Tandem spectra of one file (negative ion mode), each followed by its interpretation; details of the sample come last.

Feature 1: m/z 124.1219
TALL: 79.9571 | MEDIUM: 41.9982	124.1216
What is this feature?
Likely inorganic or metal-containing ion. This scan alone may not settle the call. Confidence 0.78. The spectrum may be mixed. Retention time: 10.7 min. Collision energy 35.

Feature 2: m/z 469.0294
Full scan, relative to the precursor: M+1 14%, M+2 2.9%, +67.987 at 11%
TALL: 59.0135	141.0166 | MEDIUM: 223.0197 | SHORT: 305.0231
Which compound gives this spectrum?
Likely salt cluster ion: C12H18O12Na5-. Confidence 0.92. Retention time: 10.7 min. Collision energy 35.

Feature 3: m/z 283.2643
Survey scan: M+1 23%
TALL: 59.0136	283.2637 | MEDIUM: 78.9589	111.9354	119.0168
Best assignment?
Ion formula C18H35O2-; adduct and structure open. Retention time: 10.7 min. Collision energy 35.

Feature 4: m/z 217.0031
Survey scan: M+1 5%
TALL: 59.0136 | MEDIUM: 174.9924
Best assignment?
Fragments with one fitting formula: 59.0136 C2H3O2-. Tentative formulas, best first: C4H11O6P2- (score 0.38, explains 64%); C5H5N4O4S- (score 0.09, explains 70%). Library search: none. Retention time: 10.7 min. Collision energy 35.

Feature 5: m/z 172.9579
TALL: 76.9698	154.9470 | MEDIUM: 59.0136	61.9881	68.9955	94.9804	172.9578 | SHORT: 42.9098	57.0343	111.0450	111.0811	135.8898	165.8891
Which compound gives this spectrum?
Likely inorganic or metal-containing ion. Confidence 0.80. Retention time: 10.7 min. Collision energy 35.

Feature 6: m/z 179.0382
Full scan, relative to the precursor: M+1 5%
TALL: 59.0136 [C2H3O2- (C4H8O2S lost)] | SHORT: 77.0544	78.9588
Identity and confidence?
Likely formula C6H12O4S ([M-H]-, ion C6H11O4S-). This scan alone may not settle the call. Confidence 0.84. Retention time: 10.7 min. Collision energy 35.

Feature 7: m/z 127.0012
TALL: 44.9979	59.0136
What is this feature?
Likely salt cluster ion: C3H4O4Na-. Confidence 0.97. Retention time: 10.7 min. Collision energy 35.

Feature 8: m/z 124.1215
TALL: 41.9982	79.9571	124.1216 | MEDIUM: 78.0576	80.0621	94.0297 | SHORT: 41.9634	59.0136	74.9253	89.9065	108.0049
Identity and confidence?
Likely inorganic or metal-containing ion. This scan alone may not settle the call. Confidence 0.75. Retention time: 10.8 min. Collision energy 35.

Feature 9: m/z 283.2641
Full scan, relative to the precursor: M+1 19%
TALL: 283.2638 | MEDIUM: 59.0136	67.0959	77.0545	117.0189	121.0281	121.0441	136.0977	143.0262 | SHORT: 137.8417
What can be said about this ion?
Ion formula C18H35O2-; adduct and structure open. This scan alone may not settle the call. Retention time: 10.8 min. Collision energy 35.

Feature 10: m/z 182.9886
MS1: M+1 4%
TALL: 68.9955 [CF3- (C2HF3O2 lost)]	112.9853 [C2F3O2- (CHF3 lost)]
What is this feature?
Ion formula C3HF6O2-; adduct and structure open. This scan alone may not settle the call. Confidence 0.97. Retention time: 10.8 min. Collision energy 35.

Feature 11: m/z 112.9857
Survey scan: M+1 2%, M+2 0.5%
TALL: 68.9955 [CF3- (CO2 lost)]
Which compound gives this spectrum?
Tentatively Trifluoroacetic acid, O=C(O)C(F)(F)F (C2HF3O2, [M-H]-). Confidence 0.60. Retention time: 10.8 min. Collision energy 35.
Structure candidates for C2HF3O2 [M-H]-, most likely first: Trifluoroacetic acid, O=C(O)C(F)(F)F, p=0.60 | 2,2-difluoro-2-hydroxyacetyl fluoride, O=C(F)C(O)(F)F, p=0.10 | 3,3,4-trifluorodioxetane, FC1OOC1(F)F, p=0.03 | other, p=0.27

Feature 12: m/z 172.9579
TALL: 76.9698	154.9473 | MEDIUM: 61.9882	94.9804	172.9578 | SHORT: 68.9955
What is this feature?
Likely inorganic or metal-containing ion. Confidence 0.80. Retention time: 10.8 min. Collision energy 35.

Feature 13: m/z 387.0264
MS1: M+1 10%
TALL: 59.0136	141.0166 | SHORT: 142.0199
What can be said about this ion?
Likely salt cluster ion: C10H15O10Na4-. Confidence 0.95. Retention time: 10.8 min. Collision energy 35.

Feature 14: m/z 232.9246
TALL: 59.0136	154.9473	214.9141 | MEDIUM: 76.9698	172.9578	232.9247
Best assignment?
Likely inorganic or metal-containing ion. Confidence 0.80. Retention time: 10.8 min. Collision energy 35.

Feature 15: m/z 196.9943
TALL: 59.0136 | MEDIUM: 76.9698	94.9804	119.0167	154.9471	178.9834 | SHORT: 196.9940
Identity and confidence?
Neutral losses: H2O to 178.9834. Tentative formulas, best first: C5H9O4S2- (score 0.67, explains 92%). Top candidate: [M-H]- of C5H10O4S2. Under C5H9O4S2-: peaks explained: 178.9834 C5H7O3S2-, 154.9471 C2H3O4S2-, 119.0167 C4H7O2S-, 94.9804 CH3O3S-, 76.9698 CHO2S-, 59.0136 C2H3O2-. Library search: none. Retention time: 10.8 min. Collision energy 35.

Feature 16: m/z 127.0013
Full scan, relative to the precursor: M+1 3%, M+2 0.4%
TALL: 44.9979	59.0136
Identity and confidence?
Likely salt cluster ion: C3H4O4Na-. Confidence 0.97. Retention time: 10.8 min. Collision energy 35.

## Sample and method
Sample origin: Homo sapiens
MS platform: Thermo Orbitrap Fusion Lumos Tribrid
Preparation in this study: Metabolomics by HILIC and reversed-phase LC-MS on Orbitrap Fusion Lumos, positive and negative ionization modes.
Run details: method: HILIC negative mode; treatment: untreated control; material: CAR-T cells; health: leukemia, short-term responder to CD19 CAR T therapy
Study: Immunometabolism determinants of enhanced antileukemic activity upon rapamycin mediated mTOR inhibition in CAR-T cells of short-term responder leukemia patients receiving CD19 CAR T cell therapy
